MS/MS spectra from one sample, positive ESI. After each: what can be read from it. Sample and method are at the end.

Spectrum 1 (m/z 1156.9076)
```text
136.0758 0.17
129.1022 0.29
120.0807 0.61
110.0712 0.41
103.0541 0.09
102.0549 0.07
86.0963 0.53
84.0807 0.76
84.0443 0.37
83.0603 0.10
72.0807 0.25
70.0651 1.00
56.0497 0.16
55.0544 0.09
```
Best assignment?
Fragments with one fitting formula: 110.0712 C5H8N3+, 103.0541 C8H7+, 102.0549 C4H8NO2+, 86.0963 C5H12N+, 84.0807 C5H10N+, 84.0443 C4H6NO+, 83.0603 C4H7N2+, 72.0807 C4H10N+, 70.0651 C4H8N+, 56.0497 C3H6N+, 55.0544 C4H7+. Often a marker: 110.0712 (histidine immonium), 86.0963 (leucine or isoleucine immonium), 84.0807 (lysine or pipecolate immonium); isomers are possible. RT = 4.7 min

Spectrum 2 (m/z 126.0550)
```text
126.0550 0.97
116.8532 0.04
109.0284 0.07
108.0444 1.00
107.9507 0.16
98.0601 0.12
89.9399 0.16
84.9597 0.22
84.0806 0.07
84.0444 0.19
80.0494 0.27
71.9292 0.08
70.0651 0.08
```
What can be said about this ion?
Likely formula C6H7NO2 ([M+H]+, ion C6H8NO2+). (p = 0.90). RT = 2.4 min.
Candidates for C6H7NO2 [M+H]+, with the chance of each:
4-Aminocatechol, Nc1ccc(O)c(O)c1 (13%)
3-aminobenzene-1,2-diol, Nc1cccc(O)c1O (3%)
4-aminobenzene-1,3-diol, Nc1ccc(O)cc1O (3%)
none of these (81%)
Annotated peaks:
70.0651 C4H8N+ (loss of C2O2)
80.0494 C5H6N+ (loss of CH2O2)
84.0444 C4H6NO+ (loss of C2H2O)
98.0601 C5H8NO+ (loss of CO)
108.0444 C6H6NO+ (loss of H2O)
109.0284 C6H5O2+ (loss of NH3)
126.0550 C6H8NO2+ precursor

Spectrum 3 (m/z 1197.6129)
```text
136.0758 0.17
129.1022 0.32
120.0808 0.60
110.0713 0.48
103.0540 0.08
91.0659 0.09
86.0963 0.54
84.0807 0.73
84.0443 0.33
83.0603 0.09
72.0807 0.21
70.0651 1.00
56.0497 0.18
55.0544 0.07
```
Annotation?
Fragments with one fitting formula: 110.0713 C5H8N3+, 103.0540 C8H7+, 86.0963 C5H12N+, 84.0807 C5H10N+, 84.0443 C4H6NO+, 83.0603 C4H7N2+, 72.0807 C4H10N+, 70.0651 C4H8N+, 56.0497 C3H6N+, 55.0544 C4H7+. Often a marker: 110.0713 (histidine immonium), 86.0963 (leucine or isoleucine immonium), 84.0807 (lysine or pipecolate immonium); isomers are possible. RT = 4.7 min

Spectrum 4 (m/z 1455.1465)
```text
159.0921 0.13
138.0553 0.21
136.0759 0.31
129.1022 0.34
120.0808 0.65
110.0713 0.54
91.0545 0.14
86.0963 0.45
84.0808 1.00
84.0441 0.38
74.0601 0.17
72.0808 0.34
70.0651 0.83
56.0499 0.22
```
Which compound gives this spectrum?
Fragments with one fitting formula: 138.0553 C7H8NO2+, 110.0713 C5H8N3+, 91.0545 C7H7+, 86.0963 C5H12N+, 84.0808 C5H10N+, 84.0441 C4H6NO+, 74.0601 C3H8NO+, 72.0808 C4H10N+, 70.0651 C4H8N+, 56.0499 C3H6N+. Often a marker: 110.0713 (histidine immonium), 86.0963 (leucine or isoleucine immonium), 84.0808 (lysine or pipecolate immonium); isomers are possible. RT = 4.7 min

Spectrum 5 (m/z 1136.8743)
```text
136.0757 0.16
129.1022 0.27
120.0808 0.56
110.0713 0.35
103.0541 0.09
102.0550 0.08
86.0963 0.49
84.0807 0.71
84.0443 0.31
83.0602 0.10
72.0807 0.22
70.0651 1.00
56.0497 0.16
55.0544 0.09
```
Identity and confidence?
Fragments with one fitting formula: 110.0713 C5H8N3+, 103.0541 C8H7+, 102.0550 C4H8NO2+, 86.0963 C5H12N+, 84.0807 C5H10N+, 84.0443 C4H6NO+, 83.0602 C4H7N2+, 72.0807 C4H10N+, 70.0651 C4H8N+, 56.0497 C3H6N+, 55.0544 C4H7+. Often a marker: 110.0713 (histidine immonium), 86.0963 (leucine or isoleucine immonium), 84.0807 (lysine or pipecolate immonium); isomers are possible. RT = 4.8 min

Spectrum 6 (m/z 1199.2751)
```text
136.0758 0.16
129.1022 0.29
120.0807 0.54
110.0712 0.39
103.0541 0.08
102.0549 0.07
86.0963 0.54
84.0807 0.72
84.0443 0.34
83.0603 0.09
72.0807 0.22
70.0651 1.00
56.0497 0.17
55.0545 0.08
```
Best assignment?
Fragments with one fitting formula: 110.0712 C5H8N3+, 103.0541 C8H7+, 102.0549 C4H8NO2+, 86.0963 C5H12N+, 84.0807 C5H10N+, 84.0443 C4H6NO+, 83.0603 C4H7N2+, 72.0807 C4H10N+, 70.0651 C4H8N+, 56.0497 C3H6N+, 55.0545 C4H7+. Often a marker: 110.0712 (histidine immonium), 86.0963 (leucine or isoleucine immonium), 84.0807 (lysine or pipecolate immonium); isomers are possible. RT = 4.7 min

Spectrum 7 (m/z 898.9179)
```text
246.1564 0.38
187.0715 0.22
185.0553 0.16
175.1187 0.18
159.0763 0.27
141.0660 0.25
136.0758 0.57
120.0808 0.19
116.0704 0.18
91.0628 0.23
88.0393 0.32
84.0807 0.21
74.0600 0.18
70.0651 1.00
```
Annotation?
Fragments with one fitting formula: 159.0763 C6H11N2O3+, 141.0660 C6H9N2O2+, 116.0704 C5H10NO2+, 88.0393 C3H6NO2+, 84.0807 C5H10N+, 74.0600 C3H8NO+, 70.0651 C4H8N+. Often a marker: 84.0807 (lysine or pipecolate immonium), 70.0651 (proline immonium); isomers are possible. RT = 3.7 min

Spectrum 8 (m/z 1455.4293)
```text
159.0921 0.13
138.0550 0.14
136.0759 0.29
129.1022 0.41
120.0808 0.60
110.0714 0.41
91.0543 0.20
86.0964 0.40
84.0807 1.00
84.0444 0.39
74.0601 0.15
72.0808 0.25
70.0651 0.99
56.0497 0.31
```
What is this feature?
Fragments with one fitting formula: 138.0550 C7H8NO2+, 110.0714 C5H8N3+, 91.0543 C7H7+, 86.0964 C5H12N+, 84.0807 C5H10N+, 84.0444 C4H6NO+, 74.0601 C3H8NO+, 72.0808 C4H10N+, 70.0651 C4H8N+, 56.0497 C3H6N+. Often a marker: 110.0714 (histidine immonium), 91.0543 (benzyl or tropylium), 86.0964 (leucine or isoleucine immonium); isomers are possible. RT = 4.7 min

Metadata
Species: Mus musculus
MS platform: Q Exactive
Sample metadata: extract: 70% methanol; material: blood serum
Study: BAAT knockout mouse metabolome
Keywords: Mouse, bile acid, BAAT
Accession: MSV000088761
